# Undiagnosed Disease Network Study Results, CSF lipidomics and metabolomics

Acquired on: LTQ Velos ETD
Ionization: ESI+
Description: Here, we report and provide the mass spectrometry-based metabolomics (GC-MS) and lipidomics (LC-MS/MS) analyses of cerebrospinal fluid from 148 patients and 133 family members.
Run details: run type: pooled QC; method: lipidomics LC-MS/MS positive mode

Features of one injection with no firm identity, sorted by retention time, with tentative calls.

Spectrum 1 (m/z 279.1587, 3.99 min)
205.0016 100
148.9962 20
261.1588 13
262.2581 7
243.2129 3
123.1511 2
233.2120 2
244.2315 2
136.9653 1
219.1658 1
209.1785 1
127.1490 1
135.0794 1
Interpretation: Ion formula C16H23O4+; adduct and structure open. A better scan would help confirm this. Some main peaks are unassigned, so the spectrum may be mixed.

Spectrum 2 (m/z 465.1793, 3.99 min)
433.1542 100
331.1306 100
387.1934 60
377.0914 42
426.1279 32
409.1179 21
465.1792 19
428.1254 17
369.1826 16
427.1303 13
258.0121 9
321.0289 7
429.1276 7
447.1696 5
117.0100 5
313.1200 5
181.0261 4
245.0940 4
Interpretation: Precursor loses CH4O to 433.1542, C4H8 to 409.1179. Candidate ion formulas, none certain: C20H35O8P2+ 0.66. If right, neutral C20H34O8P2, [M+H]+. Under C20H35O8P2+: fragments: 447.1696 C20H33O7P2+, 433.1542 C19H31O7P2+, 409.1179 C16H27O8P2+, 377.0914 C15H23O7P2+, 369.1826 C19H30O5P+, 321.0289 C11H15O7P2+, 313.1200 C15H22O5P+, 181.0261 C5H10O5P+. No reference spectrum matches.

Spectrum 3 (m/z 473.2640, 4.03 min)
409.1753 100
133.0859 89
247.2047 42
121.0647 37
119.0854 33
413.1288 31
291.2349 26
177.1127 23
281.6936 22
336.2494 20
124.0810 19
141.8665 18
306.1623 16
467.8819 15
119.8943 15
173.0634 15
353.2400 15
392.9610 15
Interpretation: Fragments with one fitting formula: 133.0859 C6H13O3+, 121.0647 C8H9O+, 119.0854 C9H11+. No confident formula. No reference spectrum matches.

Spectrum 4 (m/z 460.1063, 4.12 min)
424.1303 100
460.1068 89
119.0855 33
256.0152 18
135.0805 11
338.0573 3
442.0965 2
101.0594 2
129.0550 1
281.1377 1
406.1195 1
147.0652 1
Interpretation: Precursor loses HCl to 424.1303. Fragments with one fitting formula: 135.0805 C9H11O+, 119.0855 C9H11+. No confident formula. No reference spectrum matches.

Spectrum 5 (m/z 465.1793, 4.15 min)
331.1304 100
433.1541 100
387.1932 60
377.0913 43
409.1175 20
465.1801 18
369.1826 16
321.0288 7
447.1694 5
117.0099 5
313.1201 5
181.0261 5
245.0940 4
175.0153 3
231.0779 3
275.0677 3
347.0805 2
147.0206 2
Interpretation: Precursor loses CH4O to 433.1541, C4H8 to 409.1175. Candidate ion formulas, none certain: C20H35O8P2+ 0.69. If right, neutral C20H34O8P2, [M+H]+. Under C20H35O8P2+: fragments: 447.1694 C20H33O7P2+, 433.1541 C19H31O7P2+, 409.1175 C16H27O8P2+, 377.0913 C15H23O7P2+, 369.1826 C19H30O5P+, 321.0288 C11H15O7P2+, 313.1201 C15H22O5P+, 181.0261 C5H10O5P+. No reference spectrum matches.

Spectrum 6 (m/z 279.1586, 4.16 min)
149.0234 100 C8H5O3+
109.1012 8 C8H13+
261.2216 7
95.0852 6 C7H11+
262.2248 5
121.1013 4 C9H13+
127.1120 4
135.1164 4
123.1166 3
244.2134 3
149.1332 2
137.1331 2
141.1275 2
243.2112 2
195.1387 2
279.1551 2
209.1519 1
233.2265 1
Interpretation: Ion C16H23O4+, likely [M+H]+ of C16H22O4; structure open.
Ranked candidates for C16H22O4 [M+H]+: Dibutyl phthalate, CCCCOC(=O)c1ccccc1C(=O)OCCCC: 0.30 | Diisobutyl phthalate, CC(C)COC(=O)c1ccccc1C(=O)OCC(C)C: 0.07 | MEHP, CCCCC(CC)COC(=O)c1ccccc1C(=O)O: 0.05 | not listed: 0.58

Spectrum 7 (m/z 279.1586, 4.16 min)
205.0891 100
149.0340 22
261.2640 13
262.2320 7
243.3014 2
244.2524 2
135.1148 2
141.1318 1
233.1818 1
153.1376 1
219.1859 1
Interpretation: Tentative composition C16H23O4+. A better scan would help confirm this. Some main peaks are unassigned, so the spectrum may be mixed.

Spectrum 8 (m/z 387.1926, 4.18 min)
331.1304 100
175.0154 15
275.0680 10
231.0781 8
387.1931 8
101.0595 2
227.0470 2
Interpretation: Precursor loses C4H8 to 331.1304. Candidate ion formulas, none certain: C19H32O6P+ 0.18. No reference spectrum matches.

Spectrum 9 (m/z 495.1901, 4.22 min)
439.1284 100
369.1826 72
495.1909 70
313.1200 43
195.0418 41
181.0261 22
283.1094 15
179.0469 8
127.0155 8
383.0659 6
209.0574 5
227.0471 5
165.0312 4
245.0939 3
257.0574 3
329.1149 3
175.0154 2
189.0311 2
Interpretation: Precursor loses C4H8 to 439.1284. Candidate ion formulas, none certain: C21H37O9P2+ 0.53. If right, neutral C21H36O9P2, [M+H]+. Under C21H37O9P2+: fragments: 439.1284 C17H29O9P2+, 383.0659 C13H21O9P2+, 369.1826 C19H30O5P+, 313.1200 C15H22O5P+, 283.1094 C14H20O4P+, 227.0471 C10H12O4P+, 209.0574 C7H14O5P+, 195.0418 C6H12O5P+, 181.0261 C5H10O5P+, 179.0469 C6H12O4P+, 165.0312 C5H10O4P+, 127.0155 C2H8O4P+. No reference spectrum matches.

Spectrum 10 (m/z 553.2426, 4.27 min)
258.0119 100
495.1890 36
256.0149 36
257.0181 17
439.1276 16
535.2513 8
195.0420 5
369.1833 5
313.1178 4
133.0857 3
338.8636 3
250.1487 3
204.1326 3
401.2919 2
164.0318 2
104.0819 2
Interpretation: No confident formula. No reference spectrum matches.

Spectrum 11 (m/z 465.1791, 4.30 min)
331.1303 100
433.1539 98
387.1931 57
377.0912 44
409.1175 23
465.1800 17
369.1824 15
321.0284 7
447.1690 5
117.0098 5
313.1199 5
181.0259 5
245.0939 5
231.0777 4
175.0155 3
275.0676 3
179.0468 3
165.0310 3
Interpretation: Precursor loses CH4O to 433.1539, C4H8 to 409.1175. Candidate ion formulas, none certain: C20H35O8P2+ 0.77. If right, neutral C20H34O8P2, [M+H]+. Under C20H35O8P2+: fragments: 447.1690 C20H33O7P2+, 433.1539 C19H31O7P2+, 409.1175 C16H27O8P2+, 377.0912 C15H23O7P2+, 369.1824 C19H30O5P+, 321.0284 C11H15O7P2+, 313.1199 C15H22O5P+, 245.0939 C11H18O4P+, 181.0259 C5H10O5P+. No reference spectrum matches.

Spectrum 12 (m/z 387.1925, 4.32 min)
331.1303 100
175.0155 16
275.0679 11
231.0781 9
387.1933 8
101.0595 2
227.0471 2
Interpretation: Precursor loses C4H8 to 331.1303. Candidate ion formulas, none certain: C19H32O6P+ 0.23. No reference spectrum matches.

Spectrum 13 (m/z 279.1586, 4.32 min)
149.0234 100 C8H5O3+
262.2245 5
95.0853 5 C7H11+
261.2203 5
135.1169 4
109.1010 3
123.1172 3
127.1116 3
244.2145 3
107.0855 2
121.1020 2
261.1505 2
173.1328 2
137.1322 2
141.1282 1
223.7486 1
263.1154 1
244.9423 1
Interpretation: Tentatively Dibutyl phthalate, CCCCOC(=O)c1ccccc1C(=O)OCCCC or a related isomer (C16H22O4, [M+H]+).
Ranked candidates for C16H22O4 [M+H]+: Dibutyl phthalate, CCCCOC(=O)c1ccccc1C(=O)OCCCC: 0.50 | Diisobutyl phthalate, CC(C)COC(=O)c1ccccc1C(=O)OCC(C)C: 0.07 | MEHP, CCCCC(CC)COC(=O)c1ccccc1C(=O)O: 0.05 | not listed: 0.38

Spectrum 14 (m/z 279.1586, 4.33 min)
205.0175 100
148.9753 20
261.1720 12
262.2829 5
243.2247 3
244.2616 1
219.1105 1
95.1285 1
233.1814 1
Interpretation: Ion formula C16H23O4+; adduct and structure open. A better scan would help confirm this. Some main peaks are unassigned, so the spectrum may be mixed.

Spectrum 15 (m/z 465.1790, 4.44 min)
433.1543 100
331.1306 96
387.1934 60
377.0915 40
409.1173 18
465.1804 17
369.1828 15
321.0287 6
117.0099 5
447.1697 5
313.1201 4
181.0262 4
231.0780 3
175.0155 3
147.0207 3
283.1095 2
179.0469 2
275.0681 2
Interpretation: Precursor loses CH4O to 433.1543, C4H8 to 409.1173. Candidate ion formulas, none certain: C20H35O8P2+ 0.77. If right, neutral C20H34O8P2, [M+H]+. Under C20H35O8P2+: peaks explained: 447.1697 C20H33O7P2+, 433.1543 C19H31O7P2+, 409.1173 C16H27O8P2+, 377.0915 C15H23O7P2+, 369.1828 C19H30O5P+, 321.0287 C11H15O7P2+, 313.1201 C15H22O5P+, 181.0262 C5H10O5P+. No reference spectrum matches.

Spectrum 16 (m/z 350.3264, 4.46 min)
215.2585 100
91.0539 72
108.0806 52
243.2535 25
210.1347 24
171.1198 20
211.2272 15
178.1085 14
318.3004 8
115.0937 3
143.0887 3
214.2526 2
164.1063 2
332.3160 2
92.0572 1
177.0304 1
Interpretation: Fragments with one fitting formula: 108.0806 C7H10N+, 91.0539 C7H7+. No confident formula. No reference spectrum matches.

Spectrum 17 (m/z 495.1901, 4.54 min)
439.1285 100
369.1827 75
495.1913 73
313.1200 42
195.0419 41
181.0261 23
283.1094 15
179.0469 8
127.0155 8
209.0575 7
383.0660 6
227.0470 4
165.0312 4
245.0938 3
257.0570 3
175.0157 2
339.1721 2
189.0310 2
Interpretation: Precursor loses C4H8 to 439.1285. Candidate ion formulas, none certain: C21H37O9P2+ 0.50. If right, neutral C21H36O9P2, [M+H]+. Under C21H37O9P2+: main product ions: 439.1285 C17H29O9P2+, 383.0660 C13H21O9P2+, 369.1827 C19H30O5P+, 313.1200 C15H22O5P+, 283.1094 C14H20O4P+, 227.0470 C10H12O4P+, 209.0575 C7H14O5P+, 195.0419 C6H12O5P+, 181.0261 C5H10O5P+, 179.0469 C6H12O4P+, 165.0312 C5H10O4P+, 127.0155 C2H8O4P+. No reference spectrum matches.

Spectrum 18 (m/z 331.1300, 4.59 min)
331.1307 100 C15H24O6P+ (precursor)
175.0156 63 C6H8O4P+
231.0782 20 C10H16O4P+
275.0681 18 C11H16O6P+ (loss of C4H8)
227.0472 6 C10H12O4P+
101.0596 6 C5H9O2+
186.0582 3
145.1046 2
181.0262 2
243.0778 1
Interpretation: Tentative composition C15H24O6P+.
Ranked candidates for C15H23O6P [M+H]+: CCCCOP(=O)(OCC1(CO)COC1)Oc1ccccc1 (in silico): 0.15 | not listed: 0.85

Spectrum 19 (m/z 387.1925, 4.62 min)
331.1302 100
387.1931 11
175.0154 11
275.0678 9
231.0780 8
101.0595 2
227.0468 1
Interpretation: Precursor loses C4H8 to 331.1302. Candidate ion formulas, none certain: C19H32O6P+ 0.21. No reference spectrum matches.

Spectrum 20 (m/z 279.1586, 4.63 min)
149.0233 100 C8H5O3+
262.2249 12
261.2214 12
95.0851 9 C7H11+
109.1010 7 C8H13+
244.2140 7
123.1164 5 C9H15+
121.1008 5 C9H13+
135.1171 5 C10H15+
137.1323 5 C10H17+
243.2108 4
149.1332 3
163.1475 3
219.2106 3
133.1015 3
279.1550 2
161.1320 2
107.0862 2
Interpretation: Ion C16H23O4+, likely [M+H]+ of C16H22O4; structure open.
Ranked candidates for C16H22O4 [M+H]+: Dibutyl phthalate, CCCCOC(=O)c1ccccc1C(=O)OCCCC: 0.30 | Diisobutyl phthalate, CC(C)COC(=O)c1ccccc1C(=O)OCC(C)C: 0.07 | MEHP, CCCCC(CC)COC(=O)c1ccccc1C(=O)O: 0.05 | not listed: 0.58

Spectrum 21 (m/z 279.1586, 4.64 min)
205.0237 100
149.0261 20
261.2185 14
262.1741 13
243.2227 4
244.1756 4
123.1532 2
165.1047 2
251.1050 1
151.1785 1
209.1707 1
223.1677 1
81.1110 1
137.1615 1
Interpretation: Ion formula C16H23O4+; adduct and structure open. A better scan would help confirm this. Some main peaks are unassigned, so the spectrum may be mixed.

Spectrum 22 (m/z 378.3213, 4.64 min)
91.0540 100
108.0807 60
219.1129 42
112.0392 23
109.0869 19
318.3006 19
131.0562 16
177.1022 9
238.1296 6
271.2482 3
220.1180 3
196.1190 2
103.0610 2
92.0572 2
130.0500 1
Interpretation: Precursor loses C2H4O2 to 318.3006. Fragments with one fitting formula: 112.0392 C5H6NO2+, 108.0807 C7H10N+, 91.0540 C7H7+. No confident formula. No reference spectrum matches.

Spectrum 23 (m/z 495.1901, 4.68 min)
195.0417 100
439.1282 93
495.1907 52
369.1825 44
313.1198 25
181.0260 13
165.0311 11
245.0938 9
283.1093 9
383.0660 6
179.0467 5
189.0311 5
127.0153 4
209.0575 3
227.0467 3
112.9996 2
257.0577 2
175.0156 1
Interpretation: Precursor loses C4H8 to 439.1282. Candidate ion formulas, none certain: C21H37O9P2+ 0.52. If right, neutral C21H36O9P2, [M+H]+. Under C21H37O9P2+: fragments: 439.1282 C17H29O9P2+, 383.0660 C13H21O9P2+, 369.1825 C19H30O5P+, 313.1198 C15H22O5P+, 283.1093 C14H20O4P+, 245.0938 C11H18O4P+, 195.0417 C6H12O5P+, 189.0311 C7H10O4P+, 181.0260 C5H10O5P+, 179.0467 C6H12O4P+, 165.0311 C5H10O4P+, 127.0153 C2H8O4P+. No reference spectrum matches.

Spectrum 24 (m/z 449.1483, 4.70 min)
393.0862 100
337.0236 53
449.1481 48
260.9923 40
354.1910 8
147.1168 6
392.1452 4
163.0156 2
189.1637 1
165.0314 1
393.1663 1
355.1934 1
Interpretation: Precursor loses C4H8 to 393.0862. Fragments with one fitting formula: 147.1168 C11H15+. Candidate ion formulas, none certain: C19H31O8P2+ 0.14. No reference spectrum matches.

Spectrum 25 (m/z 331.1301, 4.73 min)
331.1305 100 C15H24O6P+ (precursor)
175.0154 63 C6H8O4P+
231.0780 21 C10H16O4P+
275.0678 19 C11H16O6P+ (loss of C4H8)
186.0580 7
227.0470 5 C10H12O4P+
101.0595 5 C5H9O2+
145.1043 4
181.0262 2
Interpretation: Tentative composition C15H24O6P+.
Ranked candidates for C15H23O6P [M+H]+: CCCCOP(=O)(OCC1(CO)COC1)Oc1ccccc1 (in silico): 0.15 | not listed: 0.85
